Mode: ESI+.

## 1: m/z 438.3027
**>33%** 266.2833 [C18H36N+ (C3H9O6P lost)]
**8-33%** 226.2522 [C15H32N+] / 267.2887 / 284.2938 [C18H38NO+ (C3H7O5P lost)] / 380.3879
**<8%** 97.1017 / 98.9794 / 109.0647 [C7H9O+] / 143.0313 / 155.0098 [C3H8O5P+] / 173.0185 [C3H10O6P+] / 185.9913 / 198.0546 / 240.1072 / 241.2205 / 242.2500 / 245.2546 / 245.9027 / 254.2910 / 266.0173 / 267.2314 / 268.2956 / 281.2761 / 364.2574 / 365.2548 / 377.1905 / 419.7922
Annotation?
Ion C21H45NO6P+, likely [M+H]+ of C21H44NO6P; structure open. Likely class: Glycerophospholipids. A better scan would help confirm this. tR 1984 s.

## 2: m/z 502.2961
**>33%** 339.2875 / 459.2469 [C21H41NaO7P+ (C2H5N lost)]
**8-33%** 104.1052 [C5H14NO+] / 120.9659 / 195.0024 / 340.2894 / 441.2378 [C21H39NaO6P+ (C2H7NO lost)] / 445.2693 / 460.2509 / 461.2480
**<8%** 145.9962 [C2H6NNaO3P+] / 146.9819 / 164.0072 [C2H8NNaO4P+] / 176.9913 [C3H7NaO5P+] / 341.2917 / 361.2678 [C21H38NaO3+ (C2H8NO4P lost)] / 379.2838 / 380.2876 / 442.2467 / 444.2566 / 446.2657 / 485.2713 / 502.2897 [C23H46NNaO7P+ (precursor)]
Annotation?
Ion C23H46NNaO7P+, likely [M+Na]+ of C23H46NO7P; structure open. Likely class: Glycerophospholipids. A better scan would help confirm this. tR 1986 s.

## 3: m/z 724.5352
**>33%** 361.2749
**8-33%** 97.0684 / 117.0716 / 164.0093 [C4H7NO4P+] / 184.0730 / 185.0760 / 191.1740 / 203.1798 [C15H23+] / 269.2242 [C20H29+] / 279.2638 / 330.2845 / 337.2755 / 339.2839 / 362.2762 / 363.2793 / 364.2585 / 365.2639 / 544.3373 [C28H51NO7P+ (C13H24 lost)]
**<8%** 107.0847 [C8H11+] / 119.0844 [C9H11+] / 121.0989 [C9H13+] / 201.1636 [C15H21+] / 271.2375 / 287.2386 [C20H31O+] / 485.2869 / 502.3098 / 524.2778 / 682.4944
Identity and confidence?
Ion formula C41H75NO7P+; adduct and structure open. Likely class: Glycerophospholipids. A better scan would help confirm this. tR 1988 s.

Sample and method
Sample origin: Homo sapiens
MS platform: maXis
Study design: Sputum samples from people with cystic fibrosis are compared with samples from non-CF (healthy) individuals by LC-MS/MS on a maXis instrument. The design supports a comparison of disease groups.
Material: sputum
Method: maXis instrument, HPLC
Clinical group: cystic fibrosis
Data set: CF sputum HPLC CF v non-CF maxis
Keywords: Cystic Fibrosis
Repository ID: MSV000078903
